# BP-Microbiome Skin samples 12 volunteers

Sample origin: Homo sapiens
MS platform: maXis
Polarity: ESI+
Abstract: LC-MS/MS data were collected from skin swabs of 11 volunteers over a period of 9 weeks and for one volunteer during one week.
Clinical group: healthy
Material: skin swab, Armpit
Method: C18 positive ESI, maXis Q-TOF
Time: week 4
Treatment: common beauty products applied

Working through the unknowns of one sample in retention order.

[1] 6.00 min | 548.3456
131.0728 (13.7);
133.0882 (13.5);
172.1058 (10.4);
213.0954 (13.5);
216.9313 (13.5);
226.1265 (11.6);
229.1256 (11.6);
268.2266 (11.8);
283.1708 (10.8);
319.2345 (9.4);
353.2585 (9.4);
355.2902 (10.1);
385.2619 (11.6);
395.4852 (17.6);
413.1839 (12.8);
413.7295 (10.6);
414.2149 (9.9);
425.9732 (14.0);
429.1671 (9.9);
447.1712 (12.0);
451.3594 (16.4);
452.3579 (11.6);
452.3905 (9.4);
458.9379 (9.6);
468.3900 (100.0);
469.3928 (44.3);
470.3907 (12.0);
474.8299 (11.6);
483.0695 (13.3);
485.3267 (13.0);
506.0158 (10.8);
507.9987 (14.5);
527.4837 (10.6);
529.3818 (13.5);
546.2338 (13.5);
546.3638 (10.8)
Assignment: Ion formula probably C24H54NO10S+. This scan alone may not settle the call.

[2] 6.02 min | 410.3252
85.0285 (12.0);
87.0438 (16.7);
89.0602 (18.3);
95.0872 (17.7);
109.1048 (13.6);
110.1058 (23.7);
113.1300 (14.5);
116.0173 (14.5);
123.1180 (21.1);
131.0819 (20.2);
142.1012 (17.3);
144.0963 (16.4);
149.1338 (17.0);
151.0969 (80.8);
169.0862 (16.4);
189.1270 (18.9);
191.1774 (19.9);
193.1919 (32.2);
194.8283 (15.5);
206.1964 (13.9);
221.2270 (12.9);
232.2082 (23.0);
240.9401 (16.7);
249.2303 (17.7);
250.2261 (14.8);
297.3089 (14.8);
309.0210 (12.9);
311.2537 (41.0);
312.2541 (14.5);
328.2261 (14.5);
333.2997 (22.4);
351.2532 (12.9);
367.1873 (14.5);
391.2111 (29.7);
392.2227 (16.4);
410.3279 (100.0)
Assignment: Ion formula probably C24H44NO4+. This scan alone may not settle the call.

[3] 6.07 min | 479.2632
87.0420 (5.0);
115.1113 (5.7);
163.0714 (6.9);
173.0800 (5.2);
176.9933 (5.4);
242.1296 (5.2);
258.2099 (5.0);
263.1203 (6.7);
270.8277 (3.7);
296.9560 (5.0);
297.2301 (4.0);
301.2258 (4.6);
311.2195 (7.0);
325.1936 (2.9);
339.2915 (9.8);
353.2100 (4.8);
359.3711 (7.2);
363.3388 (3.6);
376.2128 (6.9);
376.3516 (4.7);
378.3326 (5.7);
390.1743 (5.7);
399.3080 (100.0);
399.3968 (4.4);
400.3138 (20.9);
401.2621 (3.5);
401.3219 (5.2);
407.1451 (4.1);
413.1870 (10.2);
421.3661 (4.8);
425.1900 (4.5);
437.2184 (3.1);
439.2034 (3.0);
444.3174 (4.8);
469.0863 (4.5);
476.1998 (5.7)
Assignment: Likely CCCCCCCCCCCCCOCCOCCOCCOCCOS(=O)(=O)O or a close isomer (C21H44O8S, [M+Na]+). This scan alone may not settle the call. Confidence 0.73.
Annotated peaks: 115.1113 = C7H15O+; 173.0800 = C8H13O4+; 399.3080 = C21H44NaO5+ (loss of SO3)
Chance of each structure for C21H44O8S [M+Na]+: CCCCCCCCCCCCCOCCOCCOCCOCCOS(=O)(=O)O (0.73); not listed (0.27)

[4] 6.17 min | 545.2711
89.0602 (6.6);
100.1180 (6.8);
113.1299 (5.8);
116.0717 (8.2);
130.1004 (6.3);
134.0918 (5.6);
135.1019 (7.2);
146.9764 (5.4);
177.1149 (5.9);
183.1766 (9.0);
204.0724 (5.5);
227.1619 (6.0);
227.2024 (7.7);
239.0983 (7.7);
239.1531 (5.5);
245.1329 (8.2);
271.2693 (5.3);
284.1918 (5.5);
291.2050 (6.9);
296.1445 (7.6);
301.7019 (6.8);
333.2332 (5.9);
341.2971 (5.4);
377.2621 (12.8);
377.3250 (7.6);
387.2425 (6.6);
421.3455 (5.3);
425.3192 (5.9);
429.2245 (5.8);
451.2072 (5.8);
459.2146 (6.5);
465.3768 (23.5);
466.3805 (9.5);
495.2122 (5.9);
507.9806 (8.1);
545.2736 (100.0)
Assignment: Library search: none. No formula scored well. By mass alone: 116.0717 C5H10NO2+, 89.0602 C4H9O2+. Possible markers: 89.0602 (polyethylene glycol unit).

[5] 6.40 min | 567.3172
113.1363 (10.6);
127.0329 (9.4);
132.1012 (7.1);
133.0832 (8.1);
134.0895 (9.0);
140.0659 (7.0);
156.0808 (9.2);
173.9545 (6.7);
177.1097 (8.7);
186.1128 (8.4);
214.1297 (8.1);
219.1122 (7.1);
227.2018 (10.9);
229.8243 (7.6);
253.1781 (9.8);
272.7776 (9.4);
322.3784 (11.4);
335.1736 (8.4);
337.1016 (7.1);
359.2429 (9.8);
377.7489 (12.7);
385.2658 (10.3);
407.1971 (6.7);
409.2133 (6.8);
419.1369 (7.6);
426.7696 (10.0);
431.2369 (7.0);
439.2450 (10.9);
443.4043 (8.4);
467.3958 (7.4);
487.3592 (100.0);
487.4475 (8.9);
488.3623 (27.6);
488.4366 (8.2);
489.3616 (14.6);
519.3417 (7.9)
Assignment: Tentatively CCCCCCCCCCCCCOCCOCCOCCOCCOCCOCCOS(=O)(=O)O or a related isomer (C25H52O10S, [M+Na]+). This scan alone may not settle the call. Confidence 0.59.
Annotated peaks: 227.2018 = C14H27O2+; 359.2429 = C17H36NaO6+; 487.3592 = C25H52NaO7+ (loss of SO3)
Chance of each structure for C25H52O10S [M+Na]+: CCCCCCCCCCCCCOCCOCCOCCOCCOCCOCCOS(=O)(=O)O (0.59); not listed (0.41)

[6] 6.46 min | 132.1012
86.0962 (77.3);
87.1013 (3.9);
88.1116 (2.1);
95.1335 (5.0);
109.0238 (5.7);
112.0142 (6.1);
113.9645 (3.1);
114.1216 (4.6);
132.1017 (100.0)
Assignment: Tentatively Leucine, CC(C)CC(N)C(=O)O or a related isomer (C6H13NO2, [M+H]+). This scan alone may not settle the call. Confidence 0.67.
Annotated peaks: 86.0962 = C5H12N+ (loss of CH2O2); 132.1017 = C6H14NO2+ precursor
Chance of each structure for C6H13NO2 [M+H]+: Leucine, CC(C)CC(N)C(=O)O (0.67); Isoleucine, CCC(C)C(N)C(=O)O (0.04); not listed (0.29)

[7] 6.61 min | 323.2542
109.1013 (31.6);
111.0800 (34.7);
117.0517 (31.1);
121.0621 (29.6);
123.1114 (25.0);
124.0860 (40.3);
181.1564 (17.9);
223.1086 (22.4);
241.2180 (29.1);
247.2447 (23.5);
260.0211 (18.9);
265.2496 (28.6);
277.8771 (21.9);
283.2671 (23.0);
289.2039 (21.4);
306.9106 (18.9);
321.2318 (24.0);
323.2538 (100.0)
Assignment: Ion formula probably C18H36NaO3+. This ion alone may not settle the call.

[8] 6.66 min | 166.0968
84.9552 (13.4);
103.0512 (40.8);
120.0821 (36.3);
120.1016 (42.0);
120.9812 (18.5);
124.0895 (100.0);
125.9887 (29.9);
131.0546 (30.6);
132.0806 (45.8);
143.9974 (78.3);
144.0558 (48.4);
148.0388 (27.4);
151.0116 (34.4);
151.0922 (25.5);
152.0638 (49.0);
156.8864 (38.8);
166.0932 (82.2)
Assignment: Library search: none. No formula scored well.

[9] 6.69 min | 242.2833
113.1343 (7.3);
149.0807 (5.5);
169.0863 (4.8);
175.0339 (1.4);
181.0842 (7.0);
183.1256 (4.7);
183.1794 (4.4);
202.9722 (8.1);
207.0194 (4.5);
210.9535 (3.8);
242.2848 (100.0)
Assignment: Ion formula probably C16H36N+. This scan alone may not settle the call.

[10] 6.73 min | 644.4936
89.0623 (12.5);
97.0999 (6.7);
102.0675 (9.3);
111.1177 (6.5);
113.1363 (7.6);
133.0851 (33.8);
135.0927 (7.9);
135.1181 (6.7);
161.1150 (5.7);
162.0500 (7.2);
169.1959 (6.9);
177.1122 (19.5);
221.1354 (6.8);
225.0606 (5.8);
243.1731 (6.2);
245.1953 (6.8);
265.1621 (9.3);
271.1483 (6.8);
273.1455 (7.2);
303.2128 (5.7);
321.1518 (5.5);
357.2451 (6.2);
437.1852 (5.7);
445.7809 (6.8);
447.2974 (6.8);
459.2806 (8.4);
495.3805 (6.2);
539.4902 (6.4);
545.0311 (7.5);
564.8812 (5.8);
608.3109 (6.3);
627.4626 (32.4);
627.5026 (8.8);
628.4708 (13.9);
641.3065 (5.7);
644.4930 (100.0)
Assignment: Tentatively CCCCCCCCCCCCOCCOCCOCCOCCOCCOCCOCCOCCOCCOCCO or a related isomer (C32H66O11, [M+NH4]+).

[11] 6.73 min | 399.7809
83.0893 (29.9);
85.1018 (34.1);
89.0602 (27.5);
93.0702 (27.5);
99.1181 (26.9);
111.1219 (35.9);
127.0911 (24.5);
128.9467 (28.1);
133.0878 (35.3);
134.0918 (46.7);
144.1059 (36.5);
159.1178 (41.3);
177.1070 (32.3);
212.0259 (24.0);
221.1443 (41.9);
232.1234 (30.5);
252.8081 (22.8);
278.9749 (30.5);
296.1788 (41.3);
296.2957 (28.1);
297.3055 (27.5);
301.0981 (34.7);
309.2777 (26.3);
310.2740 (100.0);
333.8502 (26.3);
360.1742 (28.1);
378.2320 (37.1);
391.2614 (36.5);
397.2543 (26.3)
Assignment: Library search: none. No formula scored well. By mass alone: 99.1181 C7H15+, 93.0702 C7H9+, 89.0602 C4H9O2+, 85.1018 C6H13+. Possible markers: 89.0602 (polyethylene glycol unit).

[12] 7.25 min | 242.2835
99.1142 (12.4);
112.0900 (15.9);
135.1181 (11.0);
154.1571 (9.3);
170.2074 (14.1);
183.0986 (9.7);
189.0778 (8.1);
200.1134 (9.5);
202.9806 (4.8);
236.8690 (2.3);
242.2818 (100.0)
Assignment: Ion formula probably C16H36N+.

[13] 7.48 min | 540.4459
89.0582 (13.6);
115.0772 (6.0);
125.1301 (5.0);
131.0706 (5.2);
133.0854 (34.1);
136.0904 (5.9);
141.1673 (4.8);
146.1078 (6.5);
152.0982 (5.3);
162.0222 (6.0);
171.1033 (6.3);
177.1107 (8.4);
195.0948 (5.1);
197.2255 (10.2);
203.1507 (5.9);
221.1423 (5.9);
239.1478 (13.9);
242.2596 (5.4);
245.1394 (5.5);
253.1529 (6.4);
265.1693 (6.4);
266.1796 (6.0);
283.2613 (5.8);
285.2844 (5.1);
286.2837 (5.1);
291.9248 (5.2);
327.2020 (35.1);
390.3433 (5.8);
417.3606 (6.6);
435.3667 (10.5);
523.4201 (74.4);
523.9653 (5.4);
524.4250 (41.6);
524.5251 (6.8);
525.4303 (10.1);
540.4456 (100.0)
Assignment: Tentatively CCCCCCCCCCCCCCOCCOCCOCCOCCOCCOCCOCCO or a related isomer (C28H58O8, [M+NH4]+). Confidence 0.69.
Annotated peaks: 131.0706 = C6H11O3+; 197.2255 = C14H29+; 239.1478 = C10H23O6+; 245.1394 = C12H21O5+; 283.2613 = C18H35O2+; 327.2020 = C14H31O8+; 435.3667 = C24H51O6+ (loss of C4H11NO2); 523.4201 = C28H59O8+ (loss of NH3); 540.4456 = C28H62NO8+ precursor
Chance of each structure for C28H58O8 [M+NH4]+: CCCCCCCCCCCCCCOCCOCCOCCOCCOCCOCCOCCO (0.69); not listed (0.31)

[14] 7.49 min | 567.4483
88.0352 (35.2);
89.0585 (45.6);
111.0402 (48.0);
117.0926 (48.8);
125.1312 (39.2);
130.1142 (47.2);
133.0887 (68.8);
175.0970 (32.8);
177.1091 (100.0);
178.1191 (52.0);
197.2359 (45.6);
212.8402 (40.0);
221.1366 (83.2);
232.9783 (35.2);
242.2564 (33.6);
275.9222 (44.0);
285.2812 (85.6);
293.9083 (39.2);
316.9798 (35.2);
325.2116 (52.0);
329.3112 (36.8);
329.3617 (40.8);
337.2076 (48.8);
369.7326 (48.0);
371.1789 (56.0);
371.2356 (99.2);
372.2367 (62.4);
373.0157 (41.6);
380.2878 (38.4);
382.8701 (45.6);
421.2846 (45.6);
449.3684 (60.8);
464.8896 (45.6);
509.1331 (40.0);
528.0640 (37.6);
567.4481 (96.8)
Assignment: Ion formula probably C30H63O9+. This scan alone may not settle the call. Some main peaks are unassigned, so the spectrum may be mixed.

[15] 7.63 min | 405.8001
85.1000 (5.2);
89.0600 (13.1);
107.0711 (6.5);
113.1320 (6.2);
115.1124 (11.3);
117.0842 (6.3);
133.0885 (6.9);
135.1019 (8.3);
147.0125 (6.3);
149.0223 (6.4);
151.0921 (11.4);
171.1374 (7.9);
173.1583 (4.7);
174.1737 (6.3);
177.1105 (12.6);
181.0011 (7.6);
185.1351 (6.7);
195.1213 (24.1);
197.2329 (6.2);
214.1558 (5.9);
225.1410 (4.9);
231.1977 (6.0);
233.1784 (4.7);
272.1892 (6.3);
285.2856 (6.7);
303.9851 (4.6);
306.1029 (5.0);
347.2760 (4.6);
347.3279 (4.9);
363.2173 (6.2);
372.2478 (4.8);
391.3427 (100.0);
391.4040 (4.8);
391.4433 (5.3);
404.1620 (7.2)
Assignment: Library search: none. No formula scored well. By mass alone: 113.1320 C8H17+, 89.0600 C4H9O2+, 85.1000 C6H13+.

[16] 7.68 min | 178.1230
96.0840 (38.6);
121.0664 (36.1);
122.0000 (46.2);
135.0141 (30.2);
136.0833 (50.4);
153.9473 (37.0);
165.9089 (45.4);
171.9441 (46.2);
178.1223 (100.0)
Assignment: Ion formula probably C11H16NO+. This scan alone may not settle the call. Some main peaks are unassigned, so the spectrum may be mixed.
